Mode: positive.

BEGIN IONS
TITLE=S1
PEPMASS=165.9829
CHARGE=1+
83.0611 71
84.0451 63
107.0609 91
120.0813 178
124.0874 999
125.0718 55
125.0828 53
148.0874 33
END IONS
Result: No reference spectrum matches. No confident formula. RT = 295 s

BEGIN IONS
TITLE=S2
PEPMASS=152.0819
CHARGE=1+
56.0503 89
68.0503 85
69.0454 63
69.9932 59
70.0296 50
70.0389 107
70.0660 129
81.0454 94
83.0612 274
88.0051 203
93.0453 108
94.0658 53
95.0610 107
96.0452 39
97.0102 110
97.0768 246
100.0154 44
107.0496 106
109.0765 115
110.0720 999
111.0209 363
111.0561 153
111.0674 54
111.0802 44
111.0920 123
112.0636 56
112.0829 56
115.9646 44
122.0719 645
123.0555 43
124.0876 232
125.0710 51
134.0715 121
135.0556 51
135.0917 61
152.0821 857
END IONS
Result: Likely formula C7H9N3O ([M+H]+, ion C7H10N3O+). RT = 319 s.
Peak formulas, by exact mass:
  56.0503 C3H6N+ (loss of C4H4N2O)
  68.0503 C4H6N+ (loss of C3H4N2O)
  69.0454 C3H5N2+ (loss of C4H5NO)
  70.0296 C3H4NO+ (loss of C4H6N2)
  70.0660 C4H8N+ (loss of C3H2N2O)
  81.0454 C4H5N2+ (loss of C3H5NO)
  83.0612 C4H7N2+ (loss of C3H3NO)
  93.0453 C5H5N2+ (loss of C2H5NO)
  94.0658 C6H8N+ (loss of CH2N2O)
  95.0610 C5H7N2+ (loss of C2H3NO)
  97.0768 C5H9N2+ (loss of C2HNO)
  109.0765 C6H9N2+ (loss of HNCO)
  110.0720 C5H8N3+ (loss of C2H2O)
  111.0561 C5H7N2O+ (loss of C2H3N)
  122.0719 C6H8N3+ (loss of CH2O)
  123.0555 C6H7N2O+ (loss of CH3N)
  124.0876 C6H10N3+ (loss of CO)
  125.0710 C6H9N2O+ (loss of HCN)
  134.0715 C7H8N3+ (loss of H2O)
  135.0556 C7H7N2O+ (loss of NH3)
  152.0821 precursor

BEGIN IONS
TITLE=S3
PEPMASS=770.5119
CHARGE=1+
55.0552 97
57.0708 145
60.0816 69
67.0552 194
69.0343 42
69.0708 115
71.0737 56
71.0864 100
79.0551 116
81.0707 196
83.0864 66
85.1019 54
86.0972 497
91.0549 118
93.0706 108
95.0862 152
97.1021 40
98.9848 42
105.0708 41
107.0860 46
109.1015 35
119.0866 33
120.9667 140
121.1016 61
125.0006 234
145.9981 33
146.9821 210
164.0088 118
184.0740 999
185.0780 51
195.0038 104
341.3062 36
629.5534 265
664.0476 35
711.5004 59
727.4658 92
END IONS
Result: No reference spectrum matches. No confident formula. Fragments with one fitting formula: 121.1016 C9H13+, 95.0862 C7H11+, 93.0706 C7H9+, 91.0549 C7H7+, 86.0972 C5H12N+, 85.1019 C6H13+, 83.0864 C6H11+, 81.0707 C6H9+, 79.0551 C6H7+, 71.0864 C5H11+, 69.0708 C5H9+, 67.0552 C5H7+, 60.0816 C3H10N+, 57.0708 C4H9+, 55.0552 C4H7+. RT = 320 s

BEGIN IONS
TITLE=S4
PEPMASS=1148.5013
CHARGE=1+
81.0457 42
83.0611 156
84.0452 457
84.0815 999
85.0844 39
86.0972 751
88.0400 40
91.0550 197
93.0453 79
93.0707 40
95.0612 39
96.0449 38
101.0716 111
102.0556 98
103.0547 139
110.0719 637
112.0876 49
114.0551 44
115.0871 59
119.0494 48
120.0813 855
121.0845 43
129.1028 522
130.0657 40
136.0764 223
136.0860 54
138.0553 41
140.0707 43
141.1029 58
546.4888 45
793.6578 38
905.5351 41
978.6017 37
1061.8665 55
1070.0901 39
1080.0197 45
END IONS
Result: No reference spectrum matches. No confident formula. Fragments with one fitting formula: 120.0813 C8H10N+, 115.0871 C5H11N2O+, 110.0719 C5H8N3+, 103.0547 C8H7+, 102.0556 C4H8NO2+, 101.0716 C4H9N2O+, 93.0453 C5H5N2+, 91.0550 C7H7+, 86.0972 C5H12N+, 84.0815 C5H10N+, 84.0452 C4H6NO+, 83.0611 C4H7N2+. RT = 360 s

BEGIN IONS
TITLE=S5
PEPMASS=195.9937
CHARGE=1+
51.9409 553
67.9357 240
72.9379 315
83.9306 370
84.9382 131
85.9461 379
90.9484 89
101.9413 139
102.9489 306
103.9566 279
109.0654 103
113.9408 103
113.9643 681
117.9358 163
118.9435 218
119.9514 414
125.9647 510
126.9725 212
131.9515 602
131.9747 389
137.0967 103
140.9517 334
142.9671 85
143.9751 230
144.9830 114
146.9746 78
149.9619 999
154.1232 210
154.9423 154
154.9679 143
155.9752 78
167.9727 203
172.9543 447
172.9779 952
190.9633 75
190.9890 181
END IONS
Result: Likely inorganic or metal-containing ion. RT = 414 s

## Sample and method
Species: Mus musculus
Instrument: Q Exactive Plus
Material: lung tissue
Health: healthy
Latitude and longitude as deposited: 35.19 N, 97.44 W
Method: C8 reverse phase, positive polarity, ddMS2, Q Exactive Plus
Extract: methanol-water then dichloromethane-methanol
Treatment: uninfected control
Dataset: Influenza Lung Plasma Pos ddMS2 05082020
